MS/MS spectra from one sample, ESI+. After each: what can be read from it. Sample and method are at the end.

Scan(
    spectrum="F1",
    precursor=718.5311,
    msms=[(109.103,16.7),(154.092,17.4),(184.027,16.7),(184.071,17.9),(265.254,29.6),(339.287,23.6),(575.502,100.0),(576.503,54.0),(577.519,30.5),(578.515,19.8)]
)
The ion is C39H77NO8P+. A better scan would help confirm this. RT = 11.2 min

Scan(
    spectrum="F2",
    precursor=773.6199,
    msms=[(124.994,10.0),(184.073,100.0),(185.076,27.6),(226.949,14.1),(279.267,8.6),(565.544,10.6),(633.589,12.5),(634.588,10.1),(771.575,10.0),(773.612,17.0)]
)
Best ion formula, uncertain: C43H86N2O7P+. RT = 10.2 min.
Assigned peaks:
  m/z 279.267 C19H35O+
  m/z 634.588 C37H81NO4P+
  m/z 773.612 C43H86N2O7P+ (precursor)

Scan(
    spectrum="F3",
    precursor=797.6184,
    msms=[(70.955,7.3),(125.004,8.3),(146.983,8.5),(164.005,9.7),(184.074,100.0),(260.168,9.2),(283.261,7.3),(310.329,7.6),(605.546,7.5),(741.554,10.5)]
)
Ion C45H86N2O7P+, likely [M+H]+ of C45H85N2O7P; structure open. Confidence 0.74. RT = 9.1 min.
Assigned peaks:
  m/z 146.983 C4H4O4P+
  m/z 283.261 C18H35O2+
  m/z 741.554 C41H78N2O7P+

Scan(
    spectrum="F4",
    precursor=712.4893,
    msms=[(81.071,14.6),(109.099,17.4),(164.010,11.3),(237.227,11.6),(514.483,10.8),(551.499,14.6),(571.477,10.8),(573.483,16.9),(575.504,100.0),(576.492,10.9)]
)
Best ion formula, uncertain: C39H71NO8P+. A better scan would help confirm this. Confidence 0.71. RT = 8.5 min.
Assigned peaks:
  m/z 81.071 C6H9+
  m/z 164.010 C4H7NO4P+
  m/z 514.483 C31H64NO4+
  m/z 551.499 C35H67O4+
  m/z 573.483 C37H65O4+
  m/z 575.504 C37H67O4+

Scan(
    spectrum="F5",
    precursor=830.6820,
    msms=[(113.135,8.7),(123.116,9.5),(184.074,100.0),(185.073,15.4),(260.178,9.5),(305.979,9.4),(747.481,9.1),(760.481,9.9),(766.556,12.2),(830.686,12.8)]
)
Best ion formula, uncertain: C47H94N2O7P+. What was isolated is the M+1 isotope of that ion. Confidence 0.72. RT = 10.1 min

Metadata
Organism listed for the study: Homo sapiens
Instrument: maXis
Preparation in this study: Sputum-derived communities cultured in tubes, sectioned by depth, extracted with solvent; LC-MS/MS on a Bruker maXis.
Material: sputum culture section
Data set: 3D WinCF Tubes
